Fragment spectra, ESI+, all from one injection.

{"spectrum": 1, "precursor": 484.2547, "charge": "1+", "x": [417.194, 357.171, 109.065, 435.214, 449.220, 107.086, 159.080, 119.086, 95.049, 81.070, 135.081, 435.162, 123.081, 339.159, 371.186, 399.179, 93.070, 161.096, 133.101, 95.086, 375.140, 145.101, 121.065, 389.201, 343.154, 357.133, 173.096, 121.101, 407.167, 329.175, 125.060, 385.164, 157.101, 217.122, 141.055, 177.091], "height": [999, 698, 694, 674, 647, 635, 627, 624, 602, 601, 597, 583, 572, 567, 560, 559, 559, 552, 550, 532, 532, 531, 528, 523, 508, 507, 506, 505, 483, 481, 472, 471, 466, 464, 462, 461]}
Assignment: Likely formula C24H34O9 ([M+NH4]+, ion C24H38NO9+). Estimated probability 0.96. Retention 8.5 min.
Annotated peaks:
385.164 = C22H25O6+ (C2H13NO3 lost)
371.186 = C22H27O5+
357.171 = C21H25O5+
339.159 = C21H23O4+
217.122 = C14H17O2+
177.091 = C11H13O2+
173.096 = C12H13O+
161.096 = C11H13O+
159.080 = C11H11O+
157.101 = C12H13+
145.101 = C11H13+
141.055 = C7H9O3+
135.081 = C9H11O+
133.101 = C10H13+
125.060 = C7H9O2+
123.081 = C8H11O+
121.101 = C9H13+
121.065 = C8H9O+
119.086 = C9H11+
109.065 = C7H9O+
107.086 = C8H11+
95.086 = C7H11+
95.049 = C6H7O+
93.070 = C7H9+
81.070 = C6H9+

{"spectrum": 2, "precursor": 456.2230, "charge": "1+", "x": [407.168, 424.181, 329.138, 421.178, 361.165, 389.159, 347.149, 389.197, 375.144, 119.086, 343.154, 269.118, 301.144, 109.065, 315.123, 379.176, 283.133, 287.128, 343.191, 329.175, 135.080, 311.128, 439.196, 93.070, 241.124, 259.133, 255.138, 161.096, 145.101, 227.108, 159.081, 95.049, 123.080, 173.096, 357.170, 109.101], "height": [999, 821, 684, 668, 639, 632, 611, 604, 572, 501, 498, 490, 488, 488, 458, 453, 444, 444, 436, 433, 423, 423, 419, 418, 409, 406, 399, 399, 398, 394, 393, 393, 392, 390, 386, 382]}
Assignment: Likely formula C22H30O9 ([M+NH4]+, ion C22H34NO9+). Estimated probability 0.98. Retention 8.5 min.
Annotated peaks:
439.196 = C22H31O9+ (NH3 lost)
389.159 = C21H25O7+ (CH9NO2 lost)
379.176 = C20H27O7+ (C2H7NO2 lost)
375.144 = C20H23O7+ (C2H11NO2 lost)
361.165 = C20H25O6+ (C2H9NO3 lost)
357.170 = C21H25O5+ (CH9NO4 lost)
347.149 = C19H23O6+
343.191 = C21H27O4+
343.154 = C20H23O5+
329.175 = C20H25O4+
329.138 = C19H21O5+
311.128 = C19H19O4+
259.133 = C16H19O3+
173.096 = C12H13O+
161.096 = C11H13O+
159.081 = C11H11O+
145.101 = C11H13+
135.080 = C9H11O+
123.080 = C8H11O+
119.086 = C9H11+
109.101 = C8H13+
109.065 = C7H9O+
95.049 = C6H7O+
93.070 = C7H9+

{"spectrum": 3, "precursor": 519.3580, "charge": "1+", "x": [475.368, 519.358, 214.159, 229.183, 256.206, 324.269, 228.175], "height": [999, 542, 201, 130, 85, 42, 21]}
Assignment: Likely formula C33H46N2O3 ([M+H]+, ion C33H47N2O3+). Estimated probability 0.73. Retention 8.5 min.
Annotated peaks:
519.358 = C33H47N2O3+ (precursor)
475.368 = C32H47N2O+ (CO2 lost)
324.269 = C23H34N+
256.206 = C18H26N+
229.183 = C16H23N+•
214.159 = C15H20N+

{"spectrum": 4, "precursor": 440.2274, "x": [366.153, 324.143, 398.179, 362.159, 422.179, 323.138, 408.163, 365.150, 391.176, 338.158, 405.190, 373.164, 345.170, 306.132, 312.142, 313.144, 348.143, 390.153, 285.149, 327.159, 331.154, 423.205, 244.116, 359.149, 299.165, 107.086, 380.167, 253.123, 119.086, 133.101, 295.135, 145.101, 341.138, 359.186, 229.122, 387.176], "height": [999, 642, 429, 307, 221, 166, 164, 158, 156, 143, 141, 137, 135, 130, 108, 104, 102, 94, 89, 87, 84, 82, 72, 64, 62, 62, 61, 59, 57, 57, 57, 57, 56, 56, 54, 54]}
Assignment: Likely formula C22H30O8 ([M+NH4]+, ion C22H34NO8+). Retention 8.5 min.

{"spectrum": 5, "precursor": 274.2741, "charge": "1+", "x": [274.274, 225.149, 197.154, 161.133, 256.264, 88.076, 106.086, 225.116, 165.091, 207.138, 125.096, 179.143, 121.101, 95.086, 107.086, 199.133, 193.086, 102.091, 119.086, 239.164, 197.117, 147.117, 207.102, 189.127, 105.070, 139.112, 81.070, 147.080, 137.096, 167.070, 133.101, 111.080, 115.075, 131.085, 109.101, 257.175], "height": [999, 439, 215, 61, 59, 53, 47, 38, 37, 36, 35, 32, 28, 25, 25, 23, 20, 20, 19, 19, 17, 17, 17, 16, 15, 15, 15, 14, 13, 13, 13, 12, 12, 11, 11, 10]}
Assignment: The ion is C16H36NO2+. Retention 8.5 min.

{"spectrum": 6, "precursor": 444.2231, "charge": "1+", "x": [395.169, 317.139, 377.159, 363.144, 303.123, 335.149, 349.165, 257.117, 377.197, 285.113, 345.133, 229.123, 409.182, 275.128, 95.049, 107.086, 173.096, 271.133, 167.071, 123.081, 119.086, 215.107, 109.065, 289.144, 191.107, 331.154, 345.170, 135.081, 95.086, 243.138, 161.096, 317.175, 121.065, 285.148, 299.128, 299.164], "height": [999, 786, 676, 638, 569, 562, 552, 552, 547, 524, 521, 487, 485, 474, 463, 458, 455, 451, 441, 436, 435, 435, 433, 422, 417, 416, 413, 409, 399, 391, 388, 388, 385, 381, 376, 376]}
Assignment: Likely formula C21H30O9 ([M+NH4]+, ion C21H34NO9+). Estimated probability 0.94. Retention 8.6 min.
Annotated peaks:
377.159 = C20H25O7+ (CH9NO2 lost)
363.144 = C19H23O7+ (C2H11NO2 lost)
349.165 = C19H25O6+ (C2H9NO3 lost)
345.170 = C20H25O5+ (CH9NO4 lost)
345.133 = C19H21O6+ (C2H13NO3 lost)
335.149 = C18H23O6+
331.154 = C19H23O5+
317.175 = C19H25O4+
317.139 = C18H21O5+
299.164 = C19H23O3+
299.128 = C18H19O4+
285.148 = C18H21O3+
243.138 = C16H19O2+
229.123 = C15H17O2+
215.107 = C14H15O2+
191.107 = C12H15O2+
173.096 = C12H13O+
167.071 = C9H11O3+
161.096 = C11H13O+
135.081 = C9H11O+
123.081 = C8H11O+
121.065 = C8H9O+
119.086 = C9H11+
109.065 = C7H9O+
107.086 = C8H11+
95.086 = C7H11+
95.049 = C6H7O+

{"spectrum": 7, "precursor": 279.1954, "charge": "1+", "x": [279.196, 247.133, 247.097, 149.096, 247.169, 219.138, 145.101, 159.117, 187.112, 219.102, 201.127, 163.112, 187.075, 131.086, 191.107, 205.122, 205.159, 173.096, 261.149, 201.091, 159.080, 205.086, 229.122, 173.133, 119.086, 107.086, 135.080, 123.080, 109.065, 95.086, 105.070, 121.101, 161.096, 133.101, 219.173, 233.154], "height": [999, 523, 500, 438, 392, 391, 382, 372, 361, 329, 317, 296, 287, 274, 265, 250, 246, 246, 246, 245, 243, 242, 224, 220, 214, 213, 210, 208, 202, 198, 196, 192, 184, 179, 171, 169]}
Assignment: The ion is C17H27O3+. Estimated probability 1.00. Retention 8.7 min.
Annotated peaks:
279.196 = C17H27O3+ (precursor)
247.169 = C16H23O2+ (CH4O lost)
233.154 = C15H21O2+ (C2H6O lost)
219.138 = C14H19O2+ (C3H8O lost)
205.159 = C14H21O+ (C3H6O2 lost)
205.122 = C13H17O2+ (C4H10O lost)
201.127 = C14H17O+ (C3H10O2 lost)
191.107 = C12H15O2+ (C5H12O lost)
173.133 = C13H17+
163.112 = C11H15O+
161.096 = C11H13O+
159.117 = C12H15+
149.096 = C10H13O+
145.101 = C11H13+
135.080 = C9H11O+
133.101 = C10H13+
131.086 = C10H11+
123.080 = C8H11O+
121.101 = C9H13+
119.086 = C9H11+
109.065 = C7H9O+
107.086 = C8H11+
105.070 = C8H9+
95.086 = C7H11+

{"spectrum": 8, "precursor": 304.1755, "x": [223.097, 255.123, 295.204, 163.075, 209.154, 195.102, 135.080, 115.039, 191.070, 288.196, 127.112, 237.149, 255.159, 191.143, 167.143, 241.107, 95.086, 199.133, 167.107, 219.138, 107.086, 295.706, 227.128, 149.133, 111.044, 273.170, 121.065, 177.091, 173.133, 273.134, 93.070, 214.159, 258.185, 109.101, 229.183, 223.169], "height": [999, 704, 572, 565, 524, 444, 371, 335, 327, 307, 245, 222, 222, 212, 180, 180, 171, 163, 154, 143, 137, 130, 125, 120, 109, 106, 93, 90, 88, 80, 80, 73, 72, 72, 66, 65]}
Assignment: Likely formula C14H22O6 ([M+NH4]+, ion C14H26NO6+). A better scan would help confirm this. Estimated probability 0.90. Retention 8.7 min.
Annotated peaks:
273.134 = C13H21O6+ (CH5N lost)
255.123 = C13H19O5+ (CH7NO lost)
241.107 = C12H17O5+ (C2H9NO lost)
227.128 = C12H19O4+ (C2H7NO2 lost)
223.097 = C12H15O4+ (C2H11NO2 lost)
209.154 = C13H21O2+ (CH5NO4 lost)
199.133 = C11H19O3+
195.102 = C11H15O3+
191.143 = C13H19O+
191.070 = C11H11O3+
177.091 = C11H13O2+
173.133 = C13H17+
167.143 = C11H19O+
167.107 = C10H15O2+
163.075 = C10H11O2+
149.133 = C11H17+
135.080 = C9H11O+
127.112 = C8H15O+
121.065 = C8H9O+
115.039 = C5H7O3+
111.044 = C6H7O2+
109.101 = C8H13+
107.086 = C8H11+
95.086 = C7H11+
93.070 = C7H9+
Ranked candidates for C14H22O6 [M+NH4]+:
38% C=C(C)C(=O)OCCOCCOCCOC(=O)C(=C)C
62% none of these

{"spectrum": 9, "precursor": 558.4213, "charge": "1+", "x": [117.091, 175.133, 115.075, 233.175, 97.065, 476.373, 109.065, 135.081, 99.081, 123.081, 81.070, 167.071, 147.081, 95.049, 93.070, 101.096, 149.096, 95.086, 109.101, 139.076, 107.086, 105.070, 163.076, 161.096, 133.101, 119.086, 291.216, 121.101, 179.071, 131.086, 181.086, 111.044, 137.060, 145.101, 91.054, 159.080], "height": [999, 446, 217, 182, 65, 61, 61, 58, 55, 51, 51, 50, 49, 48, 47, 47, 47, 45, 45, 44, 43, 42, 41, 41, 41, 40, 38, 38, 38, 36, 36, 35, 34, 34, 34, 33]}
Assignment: Tentatively PPG (9), CC(O)COC(C)COC(C)COC(C)COC(C)COC(C)COC(C)COC(C)COC(C)CO (C27H56O10, [M+NH4]+). Class: Organooxygen compounds. Estimated probability 0.62. Retention 8.7 min.
Annotated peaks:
233.175 = C12H25O4+
175.133 = C9H19O3+
167.071 = C9H11O3+
163.076 = C10H11O2+
161.096 = C11H13O+
149.096 = C10H13O+
147.081 = C10H11O+
139.076 = C8H11O2+
135.081 = C9H11O+
133.101 = C10H13+
123.081 = C8H11O+
117.091 = C6H13O2+
115.075 = C6H11O2+
109.101 = C8H13+
109.065 = C7H9O+
107.086 = C8H11+
105.070 = C8H9+
101.096 = C6H13O+
99.081 = C6H11O+
97.065 = C6H9O+
95.086 = C7H11+
95.049 = C6H7O+
93.070 = C7H9+
81.070 = C6H9+
Ranked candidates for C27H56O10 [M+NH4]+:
62% PPG (9), CC(O)COC(C)COC(C)COC(C)COC(C)COC(C)COC(C)COC(C)COC(C)CO
38% none of these

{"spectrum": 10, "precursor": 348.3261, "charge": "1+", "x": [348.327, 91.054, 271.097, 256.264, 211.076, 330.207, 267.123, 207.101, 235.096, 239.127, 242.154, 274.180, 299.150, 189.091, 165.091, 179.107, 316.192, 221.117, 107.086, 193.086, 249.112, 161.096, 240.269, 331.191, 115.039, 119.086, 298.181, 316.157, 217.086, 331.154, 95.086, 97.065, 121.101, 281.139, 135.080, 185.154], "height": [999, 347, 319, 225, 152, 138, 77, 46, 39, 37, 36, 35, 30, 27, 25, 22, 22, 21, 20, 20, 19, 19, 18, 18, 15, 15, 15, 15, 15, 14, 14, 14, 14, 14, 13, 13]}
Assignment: Likely formula C23H42NO ([M]+, ion C23H42NO+). Retention 8.7 min.

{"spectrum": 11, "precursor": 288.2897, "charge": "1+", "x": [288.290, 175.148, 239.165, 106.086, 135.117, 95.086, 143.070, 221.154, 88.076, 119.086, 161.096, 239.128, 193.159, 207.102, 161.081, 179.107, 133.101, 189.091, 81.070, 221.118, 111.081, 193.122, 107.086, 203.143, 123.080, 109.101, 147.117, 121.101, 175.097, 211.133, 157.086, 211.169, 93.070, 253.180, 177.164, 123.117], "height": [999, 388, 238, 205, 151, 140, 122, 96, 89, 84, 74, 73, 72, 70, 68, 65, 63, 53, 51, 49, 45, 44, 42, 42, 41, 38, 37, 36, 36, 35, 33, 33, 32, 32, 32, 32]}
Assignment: The ion is C17H38NO2+. Retention 8.7 min.

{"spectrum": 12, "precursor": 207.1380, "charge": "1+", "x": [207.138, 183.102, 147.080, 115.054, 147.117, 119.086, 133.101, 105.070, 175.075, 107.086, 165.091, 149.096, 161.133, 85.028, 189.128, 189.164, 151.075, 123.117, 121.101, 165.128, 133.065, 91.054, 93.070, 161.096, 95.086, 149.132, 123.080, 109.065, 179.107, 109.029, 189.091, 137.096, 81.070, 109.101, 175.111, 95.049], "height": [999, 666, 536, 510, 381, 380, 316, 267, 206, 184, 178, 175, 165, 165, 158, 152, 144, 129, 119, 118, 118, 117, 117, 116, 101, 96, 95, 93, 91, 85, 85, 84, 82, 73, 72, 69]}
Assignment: The ion is C13H19O2+. Estimated probability 0.99. Retention 8.8 min.
Annotated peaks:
207.138 = C13H19O2+ (precursor)
189.128 = C13H17O+ (H2O lost)
179.107 = C11H15O2+ (C2H4 lost)
175.111 = C12H15O+ (CH4O lost)
165.128 = C11H17O+ (C2H2O lost)
165.091 = C10H13O2+ (C3H6 lost)
161.133 = C12H17+ (CH2O2 lost)
161.096 = C11H13O+ (C2H6O lost)
151.075 = C9H11O2+ (C4H8 lost)
149.132 = C11H17+ (C2H2O2 lost)
149.096 = C10H13O+ (C3H6O lost)
147.117 = C11H15+ (C2H4O2 lost)
147.080 = C10H11O+ (C3H8O lost)
137.096 = C9H13O+ (C4H6O lost)
133.101 = C10H13+ (C3H6O2 lost)
133.065 = C9H9O+ (C4H10O lost)
123.117 = C9H15+ (C4H4O2 lost)
123.080 = C8H11O+ (C5H8O lost)
121.101 = C9H13+ (C4H6O2 lost)
119.086 = C9H11+ (C4H8O2 lost)
109.101 = C8H13+ (C5H6O2 lost)
109.065 = C7H9O+ (C6H10O lost)
109.029 = C6H5O2+ (C7H14 lost)
107.086 = C8H11+
105.070 = C8H9+
95.086 = C7H11+
95.049 = C6H7O+
93.070 = C7H9+
91.054 = C7H7+
85.028 = C4H5O2+
81.070 = C6H9+

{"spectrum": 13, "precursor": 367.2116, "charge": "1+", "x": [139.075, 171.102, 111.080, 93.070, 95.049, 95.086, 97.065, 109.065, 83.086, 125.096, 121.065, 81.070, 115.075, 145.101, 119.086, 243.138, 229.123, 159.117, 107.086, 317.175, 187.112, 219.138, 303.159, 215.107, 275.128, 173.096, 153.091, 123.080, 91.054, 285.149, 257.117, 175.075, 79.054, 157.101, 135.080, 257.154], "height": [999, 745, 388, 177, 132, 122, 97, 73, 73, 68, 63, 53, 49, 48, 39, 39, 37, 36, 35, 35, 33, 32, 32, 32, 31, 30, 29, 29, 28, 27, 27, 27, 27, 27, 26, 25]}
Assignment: Likely formula C20H30O6 ([M+H]+, ion C20H31O6+). Estimated probability 0.87. Retention 8.8 min.
Annotated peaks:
171.102 = C9H15O3+
145.101 = C11H13+
139.075 = C8H11O2+
125.096 = C8H13O+
121.065 = C8H9O+
115.075 = C6H11O2+
111.080 = C7H11O+
109.065 = C7H9O+
97.065 = C6H9O+
95.086 = C7H11+
95.049 = C6H7O+
93.070 = C7H9+
83.086 = C6H11+
81.070 = C6H9+

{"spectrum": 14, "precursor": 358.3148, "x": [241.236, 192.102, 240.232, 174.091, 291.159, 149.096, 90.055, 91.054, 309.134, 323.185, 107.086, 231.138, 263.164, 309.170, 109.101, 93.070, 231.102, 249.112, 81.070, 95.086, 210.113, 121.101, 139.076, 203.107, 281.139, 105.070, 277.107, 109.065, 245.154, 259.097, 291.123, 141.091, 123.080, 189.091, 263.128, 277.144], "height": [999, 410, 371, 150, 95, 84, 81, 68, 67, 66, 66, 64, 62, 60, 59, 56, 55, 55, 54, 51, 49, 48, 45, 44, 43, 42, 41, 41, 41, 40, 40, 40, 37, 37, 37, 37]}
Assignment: Small ions: 149.096 C10H13O+, 109.101 C8H13+, 107.086 C8H11+, 95.086 C7H11+, 93.070 C7H9+, 91.054 C7H7+, 90.055 C3H8NO2+, 81.070 C6H9+. Retention 8.9 min.

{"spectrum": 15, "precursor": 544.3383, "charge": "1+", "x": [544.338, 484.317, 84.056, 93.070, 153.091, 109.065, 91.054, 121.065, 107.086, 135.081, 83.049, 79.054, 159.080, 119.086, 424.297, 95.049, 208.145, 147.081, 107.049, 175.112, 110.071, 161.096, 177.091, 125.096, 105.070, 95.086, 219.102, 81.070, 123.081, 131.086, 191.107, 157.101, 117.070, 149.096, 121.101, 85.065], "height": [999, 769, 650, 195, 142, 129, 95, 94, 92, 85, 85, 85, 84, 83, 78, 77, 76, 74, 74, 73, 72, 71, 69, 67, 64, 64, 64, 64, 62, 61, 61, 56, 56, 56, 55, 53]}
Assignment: Likely formula C30H45N3O6 ([M+H]+, ion C30H46N3O6+). Estimated probability 0.78. Retention 8.9 min.
Annotated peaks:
544.338 = C30H46N3O6+ (precursor)
484.317 = C28H42N3O4+ (C2H4O2 lost)
424.297 = C26H38N3O2+
219.102 = C13H15O3+
208.145 = C11H18N3O+
191.107 = C12H15O2+
177.091 = C11H13O2+
175.112 = C12H15O+
161.096 = C11H13O+
159.080 = C11H11O+
157.101 = C12H13+
153.091 = C9H13O2+
149.096 = C10H13O+
147.081 = C10H11O+
135.081 = C9H11O+
131.086 = C10H11+
125.096 = C8H13O+
123.081 = C8H11O+
121.101 = C9H13+
121.065 = C8H9O+
119.086 = C9H11+
117.070 = C9H9+
110.071 = C5H8N3+
109.065 = C7H9O+
107.086 = C8H11+
107.049 = C7H7O+
105.070 = C8H9+
95.086 = C7H11+
95.049 = C6H7O+
93.070 = C7H9+
91.054 = C7H7+
85.065 = C5H9O+
84.056 = C3H6N3+
83.049 = C5H7O+
81.070 = C6H9+
79.054 = C6H7+

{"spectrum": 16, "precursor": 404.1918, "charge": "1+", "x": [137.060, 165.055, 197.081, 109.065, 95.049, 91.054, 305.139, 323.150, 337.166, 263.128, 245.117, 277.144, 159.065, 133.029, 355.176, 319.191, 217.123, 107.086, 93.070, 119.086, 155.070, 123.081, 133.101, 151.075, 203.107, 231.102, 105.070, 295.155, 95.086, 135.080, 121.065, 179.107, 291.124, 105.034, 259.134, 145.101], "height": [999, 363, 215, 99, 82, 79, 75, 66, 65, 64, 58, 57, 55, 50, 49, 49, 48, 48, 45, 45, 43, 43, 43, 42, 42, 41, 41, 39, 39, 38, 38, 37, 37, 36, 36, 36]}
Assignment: Tentative composition C18H30NO9+. Estimated probability 0.56. Retention 9.0 min.
Annotated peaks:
323.150 = C17H23O6+ (CH7NO3 lost)
305.139 = C17H21O5+ (CH9NO4 lost)
277.144 = C16H21O4+
263.128 = C15H19O4+
245.117 = C15H17O3+
217.123 = C14H17O2+
203.107 = C13H15O2+
197.081 = C10H13O4+
165.055 = C9H9O3+
159.065 = C7H11O4+
155.070 = C8H11O3+
151.075 = C9H11O2+
137.060 = C8H9O2+
133.101 = C10H13+
133.029 = C8H5O2+
123.081 = C8H11O+
119.086 = C9H11+
109.065 = C7H9O+
107.086 = C8H11+
105.070 = C8H9+
95.049 = C6H7O+
93.070 = C7H9+
91.054 = C7H7+

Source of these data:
Instrument: Q Exactive
Study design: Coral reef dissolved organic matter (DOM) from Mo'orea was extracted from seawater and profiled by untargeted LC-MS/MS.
Method: Q Exactive LC-MS/MS, PPL extract
Run type: standard
Project: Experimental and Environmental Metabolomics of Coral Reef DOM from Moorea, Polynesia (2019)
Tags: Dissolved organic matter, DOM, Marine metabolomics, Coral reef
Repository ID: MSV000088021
